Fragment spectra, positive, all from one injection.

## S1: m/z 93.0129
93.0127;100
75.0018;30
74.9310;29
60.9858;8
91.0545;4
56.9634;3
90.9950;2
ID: Likely formula CH4N2OS ([M+H]+, ion CH5N2OS+). This scan alone may not settle the call. Observed at 2.8 min.
Structure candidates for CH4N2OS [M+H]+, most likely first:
  hydroxythiourea, NC(=S)NO, p=0.09
  diazenyl-methyl-oxidosulfanium, C[S+]([O-])N=N, p=0.06
  hydroxy (1E)-N-aminomethanimidothioate, NN=CSO, p=0.03
  hydroxy carbamimidothioate, N=C(N)SO, p=0.03
  none of these, p=0.79

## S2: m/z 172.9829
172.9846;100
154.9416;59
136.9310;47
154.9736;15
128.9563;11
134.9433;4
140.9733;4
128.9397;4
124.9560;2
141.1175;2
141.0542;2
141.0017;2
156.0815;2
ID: Reads as inorganic or metal-containing ion. Observed at 3.1 min.

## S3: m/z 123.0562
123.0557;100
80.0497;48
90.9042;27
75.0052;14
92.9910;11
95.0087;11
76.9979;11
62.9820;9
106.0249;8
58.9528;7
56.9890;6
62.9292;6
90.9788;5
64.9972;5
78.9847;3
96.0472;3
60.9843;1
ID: [M+H]+ of C6H6N2O; best candidate, uncertain: Nicotinamide, NC(=O)c1cccnc1. Observed at 2.5 min.

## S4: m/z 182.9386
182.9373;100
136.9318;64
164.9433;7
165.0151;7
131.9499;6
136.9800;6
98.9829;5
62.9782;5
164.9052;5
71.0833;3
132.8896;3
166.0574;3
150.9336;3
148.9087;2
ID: Reads as inorganic or metal-containing ion. This scan alone may not settle the call. Observed at 2.8 min.

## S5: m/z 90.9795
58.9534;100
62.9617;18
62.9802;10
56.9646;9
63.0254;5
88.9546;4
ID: Reads as inorganic or metal-containing ion. Observed at 2.6 min.

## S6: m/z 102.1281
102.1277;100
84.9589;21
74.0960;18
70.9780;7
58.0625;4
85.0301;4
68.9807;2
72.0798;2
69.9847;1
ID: Ion formula C6H16N+; adduct and structure open. This scan alone may not settle the call. Observed at 2.4 min.

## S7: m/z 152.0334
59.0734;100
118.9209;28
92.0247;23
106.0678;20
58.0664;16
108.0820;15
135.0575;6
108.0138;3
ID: Best ion formula, uncertain: C5H7NNaO3+. Another ion of the same compound would help confirm this. Much of the strong signal is not assigned to this ion. Observed at 2.5 min.

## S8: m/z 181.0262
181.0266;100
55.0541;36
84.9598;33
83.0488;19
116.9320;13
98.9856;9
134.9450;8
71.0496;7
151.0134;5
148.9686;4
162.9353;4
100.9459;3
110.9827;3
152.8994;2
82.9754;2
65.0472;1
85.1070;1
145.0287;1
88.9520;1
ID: Best ion formula, uncertain: C5H10O5P+. This spectrum alone may not be enough to confirm it. Observed at 2.6 min.
Assigned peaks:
  55.0541: C4H7+
  71.0496: C4H7O+
  83.0488: C5H7O+
  98.9856: H4O4P+
  110.9827: CH4O4P+
  181.0266: C5H10O5P+ (precursor)
Structure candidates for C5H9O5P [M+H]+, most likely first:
  O=P12OCC(CO)(CO1)CO2, p=0.14
  O=P1(O)OCC2(COC2)CO1 (in silico), p=0.03
  none of these, p=0.83

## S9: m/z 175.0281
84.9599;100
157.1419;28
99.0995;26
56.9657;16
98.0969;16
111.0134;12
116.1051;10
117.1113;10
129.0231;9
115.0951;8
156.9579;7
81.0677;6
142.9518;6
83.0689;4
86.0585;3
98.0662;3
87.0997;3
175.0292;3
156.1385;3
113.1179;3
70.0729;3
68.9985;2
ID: Reads as inorganic or metal-containing ion. This scan alone may not settle the call. Observed at 2.7 min.

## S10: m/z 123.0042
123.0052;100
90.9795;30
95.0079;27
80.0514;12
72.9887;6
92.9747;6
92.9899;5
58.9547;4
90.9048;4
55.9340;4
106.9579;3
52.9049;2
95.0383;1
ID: Reads as inorganic or metal-containing ion. Observed at 2.5 min.

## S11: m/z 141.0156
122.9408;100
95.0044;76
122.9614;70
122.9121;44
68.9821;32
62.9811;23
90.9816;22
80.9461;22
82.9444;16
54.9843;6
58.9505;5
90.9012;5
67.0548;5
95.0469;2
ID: Best ion formula, uncertain: C4H6NaO4+. This scan alone may not settle the call. Much of the strong signal is not assigned to this ion. Observed at 2.7 min.

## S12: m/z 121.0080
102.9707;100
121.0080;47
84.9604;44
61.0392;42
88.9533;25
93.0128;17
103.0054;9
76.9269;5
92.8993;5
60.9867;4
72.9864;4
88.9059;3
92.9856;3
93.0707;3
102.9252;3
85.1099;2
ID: Reads as inorganic or metal-containing ion. Observed at 2.9 min.

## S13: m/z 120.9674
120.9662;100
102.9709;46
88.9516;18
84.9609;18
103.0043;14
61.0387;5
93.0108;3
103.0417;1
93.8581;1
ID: Reads as inorganic or metal-containing ion. Observed at 2.8 min.

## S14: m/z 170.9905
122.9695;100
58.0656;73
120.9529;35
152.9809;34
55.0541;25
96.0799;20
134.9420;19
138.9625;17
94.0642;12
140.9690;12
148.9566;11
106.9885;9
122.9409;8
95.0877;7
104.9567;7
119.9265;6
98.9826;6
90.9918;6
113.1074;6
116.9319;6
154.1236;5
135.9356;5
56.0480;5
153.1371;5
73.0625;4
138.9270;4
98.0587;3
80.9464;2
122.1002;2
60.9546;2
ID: Ion formula C4H4NaO6+; adduct and structure open. This scan alone may not settle the call. Observed at 2.9 min.

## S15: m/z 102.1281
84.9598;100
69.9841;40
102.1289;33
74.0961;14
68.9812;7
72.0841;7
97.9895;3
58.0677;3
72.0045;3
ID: Likely formula C6H15N ([M+H]+, ion C6H16N+). Much of the strong signal is not assigned to this ion. Observed at 2.9 min.

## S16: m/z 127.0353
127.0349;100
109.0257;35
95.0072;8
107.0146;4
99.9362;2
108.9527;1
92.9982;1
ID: Likely magnesium adduct ion: MgC3H7N2O2+. This scan alone may not settle the call. Observed at 3.0 min.

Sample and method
MS platform: 6545 Q-TOF LC/MS
Run type: blank
Project: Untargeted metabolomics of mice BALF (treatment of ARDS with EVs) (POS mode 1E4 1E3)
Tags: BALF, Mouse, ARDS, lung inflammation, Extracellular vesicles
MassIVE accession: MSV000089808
